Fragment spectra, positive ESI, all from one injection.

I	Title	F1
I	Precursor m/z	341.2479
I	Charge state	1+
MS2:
81.0699,45 (C6H9+)
91.0543,31 (C7H7+)
93.0700,29 (C7H9+)
95.0858,30 (C7H11+)
117.0700,34 (C9H9+)
119.0858,32 (C9H11+)
131.0857,43 (C10H11+)
133.1013,31 (C10H13+)
143.0860,33 (C11H11+)
159.1171,24 (C12H15+)
171.1169,34 (C13H15+)
283.2629,100
309.2209,36 (C22H29O+)
341.2477,73 (precursor)
$$$$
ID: The ion is C23H33O2+. Confidence 1.00. RT 7.3 min.

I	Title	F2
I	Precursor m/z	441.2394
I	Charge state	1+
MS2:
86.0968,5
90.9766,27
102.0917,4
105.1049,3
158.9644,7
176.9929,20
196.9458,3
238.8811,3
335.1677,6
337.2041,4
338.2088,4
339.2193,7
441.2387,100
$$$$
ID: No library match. No formula scored well. Low-mass fragments fit 102.0917 C5H12NO+, 86.0968 C5H12N+. Often a marker: 86.0968 (leucine or isoleucine immonium); isomers are possible. RT 7.4 min.

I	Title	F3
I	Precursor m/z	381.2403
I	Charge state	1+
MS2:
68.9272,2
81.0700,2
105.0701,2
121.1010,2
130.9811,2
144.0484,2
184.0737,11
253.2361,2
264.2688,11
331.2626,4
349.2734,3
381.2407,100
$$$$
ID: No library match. No formula scored well. Low-mass fragments fit 121.1010 C9H13+, 105.0701 C8H9+, 81.0700 C6H9+. RT 7.4 min.

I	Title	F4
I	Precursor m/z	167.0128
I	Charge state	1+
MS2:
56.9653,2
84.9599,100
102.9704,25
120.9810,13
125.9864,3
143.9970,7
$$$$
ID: Reads as inorganic or metal-containing ion. Confidence 0.80. RT 7.4 min.

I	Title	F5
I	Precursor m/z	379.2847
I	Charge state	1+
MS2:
67.0546,30 (C5H7+)
81.0701,38 (C6H9+)
91.0542,28 (C7H7+)
93.0700,29 (C7H9+)
105.0701,31 (C8H9+)
119.0857,38 (C9H11+)
121.1015,35 (C9H13+)
133.1013,45 (C10H13+)
185.1329,32 (C14H17+)
189.1640,30 (C14H21+)
203.1798,60 (C15H23+)
269.2266,70 (C20H29+)
287.2369,100 (C20H31O+)
379.2851,50 (precursor)
$$$$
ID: C23H39O4+; most likely C23H38O4 as [M+H]+. No structure assigned. Likely class: Glycerolipids. Confidence 0.99. RT 7.4 min.

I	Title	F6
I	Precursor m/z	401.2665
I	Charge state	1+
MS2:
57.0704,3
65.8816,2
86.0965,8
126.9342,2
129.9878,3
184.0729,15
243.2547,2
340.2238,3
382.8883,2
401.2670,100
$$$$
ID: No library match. No formula scored well. Low-mass fragments fit 86.0965 C5H12N+, 57.0704 C4H9+. RT 7.4 min.

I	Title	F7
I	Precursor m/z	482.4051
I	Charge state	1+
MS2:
57.0704,3
71.0859,3
89.0599,100
133.0861,57
177.1124,18
195.1227,3
283.1750,43 (C12H27O7+)
$$$$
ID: C25H56NO7+; most likely C25H52O7 as [M+NH4]+. No structure assigned. Likely class: Organooxygen compounds. Confidence 0.89. RT 7.4 min.
Candidates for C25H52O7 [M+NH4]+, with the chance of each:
  CCCCCCCCCCCCCOCCOCCOCCOCCOCCOCCO: 27%
  CCCCCCCCCCCC(C)OCCOCCOCCOCCOCCOCCO (in silico): 8%
  other: 65%

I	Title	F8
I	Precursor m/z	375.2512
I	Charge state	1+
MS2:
69.0703,4
90.9768,19
92.9029,4
95.0855,5 (C7H11+)
98.8819,4
139.1518,4
158.9642,5
263.2688,4
306.2675,5
335.1718,5
351.7094,5
357.2406,100 (C21H34NaO3+)
375.2516,62 (precursor)
$$$$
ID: Ion formula probably C21H36NaO4+. Confidence 0.77. RT 7.4 min.
Candidates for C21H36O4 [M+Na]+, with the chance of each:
  CCCCCC(C)(O)C=CC1CCC(=O)C1CCCCCCC(=O)O: 18%
  other: 82%
